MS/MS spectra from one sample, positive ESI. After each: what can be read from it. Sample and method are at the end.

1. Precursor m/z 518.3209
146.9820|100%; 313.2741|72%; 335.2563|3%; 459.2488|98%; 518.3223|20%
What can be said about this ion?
Tentatively the lipid LPC 16:0 (C24H50NO7P, [M+Na]+). Eluted at 7.3 min.
Peak formulas, by exact mass: 146.9820 C2H5NaO4P+ | 313.2741 C19H37O3+ | 459.2488 C21H41NaO7P+ (C3H9N lost) | 518.3223 C24H50NNaO7P+ precursor

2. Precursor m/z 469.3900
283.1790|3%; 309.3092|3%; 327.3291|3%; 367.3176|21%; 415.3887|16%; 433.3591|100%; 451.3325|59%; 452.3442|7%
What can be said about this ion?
Ion formula probably C28H53O5+. A better scan would help confirm this. Much of the strong signal is not assigned to this ion. Eluted at 7.1 min.

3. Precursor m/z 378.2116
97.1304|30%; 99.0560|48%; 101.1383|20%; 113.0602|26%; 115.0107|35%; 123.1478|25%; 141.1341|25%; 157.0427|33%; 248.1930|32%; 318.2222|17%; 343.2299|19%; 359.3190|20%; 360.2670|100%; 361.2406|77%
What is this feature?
Low-mass fragments fit 113.0602 C6H9O2+, 99.0560 C4H7N2O+. No confident formula. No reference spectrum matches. Eluted at 7.4 min.

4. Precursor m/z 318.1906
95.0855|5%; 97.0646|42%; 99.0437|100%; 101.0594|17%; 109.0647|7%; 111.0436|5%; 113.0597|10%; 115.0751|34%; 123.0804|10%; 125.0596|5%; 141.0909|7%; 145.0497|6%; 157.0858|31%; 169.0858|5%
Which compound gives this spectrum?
Likely formula C15H24O6 ([M+NH4]+, ion C15H28NO6+). Eluted at 7.1 min.
Possible structures for C15H24O6 [M+NH4]+ (probability): CC=COC1C(C2COC(C)(C)O2)OC2OC(C)(C)OC21: 11% | something else: 89%
Peak formulas, by exact mass: 95.0855 C7H11+ | 97.0646 C6H9O+ | 99.0437 C5H7O2+ | 101.0594 C5H9O2+ | 109.0647 C7H9O+ | 111.0436 C6H7O2+ | 113.0597 C6H9O2+ | 115.0751 C6H11O2+ | 123.0804 C8H11O+ | 125.0596 C7H9O2+ | 141.0909 C8H13O2+ | 145.0497 C6H9O4+ | 157.0858 C8H13O3+ | 169.0858 C9H13O3+

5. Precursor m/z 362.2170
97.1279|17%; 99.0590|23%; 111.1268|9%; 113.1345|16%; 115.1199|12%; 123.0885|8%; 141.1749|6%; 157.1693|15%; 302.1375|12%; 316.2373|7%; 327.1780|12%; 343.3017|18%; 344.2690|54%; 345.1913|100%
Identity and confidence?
Composition C17H32NO7+; not identified further. A better scan would help confirm this. Eluted at 7.1 min.

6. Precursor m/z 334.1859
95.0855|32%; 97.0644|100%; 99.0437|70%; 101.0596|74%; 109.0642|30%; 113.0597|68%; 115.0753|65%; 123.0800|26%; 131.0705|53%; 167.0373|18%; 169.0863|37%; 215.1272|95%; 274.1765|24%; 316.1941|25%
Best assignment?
Likely formula C15H24O7 ([M+NH4]+, ion C15H28NO7+). A better scan would help confirm this. Eluted at 7.1 min.
Peak formulas, by exact mass: 95.0855 C7H11+ | 97.0644 C6H9O+ | 99.0437 C5H7O2+ | 101.0596 C5H9O2+ | 109.0642 C7H9O+ | 113.0597 C6H9O2+ | 115.0753 C6H11O2+ | 123.0800 C8H11O+ | 131.0705 C6H11O3+ | 169.0863 C9H13O3+ | 215.1272 C11H19O4+

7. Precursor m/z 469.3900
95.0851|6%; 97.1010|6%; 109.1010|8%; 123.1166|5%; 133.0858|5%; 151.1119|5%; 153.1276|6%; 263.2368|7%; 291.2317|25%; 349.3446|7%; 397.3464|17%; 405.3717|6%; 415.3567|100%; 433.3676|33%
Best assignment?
Likely formula C28H52O5 ([M+H]+, ion C28H53O5+). Eluted at 7.1 min.
Peak formulas, by exact mass: 95.0851 C7H11+ | 97.1010 C7H13+ | 109.1010 C8H13+ | 123.1166 C9H15+ | 151.1119 C10H15O+ | 153.1276 C10H17O+ | 263.2368 C18H31O+ | 349.3446 C24H45O+ | 397.3464 C28H45O+ (H8O4 lost) | 405.3717 C27H49O2+ (CH2O2 + H2O lost) | 415.3567 C28H47O2+ (3 H2O lost) | 433.3676 C28H49O3+ (2 H2O lost)

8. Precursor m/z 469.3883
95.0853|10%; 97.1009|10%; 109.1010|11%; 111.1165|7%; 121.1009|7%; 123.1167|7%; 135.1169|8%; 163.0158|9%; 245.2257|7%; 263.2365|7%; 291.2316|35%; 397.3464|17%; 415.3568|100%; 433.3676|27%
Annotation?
Likely formula C28H52O5 ([M+H]+, ion C28H53O5+). Eluted at 7.3 min.
Peak formulas, by exact mass: 95.0853 C7H11+ | 97.1009 C7H13+ | 109.1010 C8H13+ | 111.1165 C8H15+ | 121.1009 C9H13+ | 123.1167 C9H15+ | 135.1169 C10H15+ | 245.2257 C18H29+ | 263.2365 C18H31O+ | 397.3464 C28H45O+ (H8O4 lost) | 415.3568 C28H47O2+ (3 H2O lost) | 433.3676 C28H49O3+ (2 H2O lost)

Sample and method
Source: Homo sapiens
Acquired on: LTQ Velos ETD
Study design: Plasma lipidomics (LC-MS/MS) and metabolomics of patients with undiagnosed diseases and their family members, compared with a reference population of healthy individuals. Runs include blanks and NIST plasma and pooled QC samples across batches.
Material: blood plasma
Method: LC-MS/MS lipidomics, positive mode
Study: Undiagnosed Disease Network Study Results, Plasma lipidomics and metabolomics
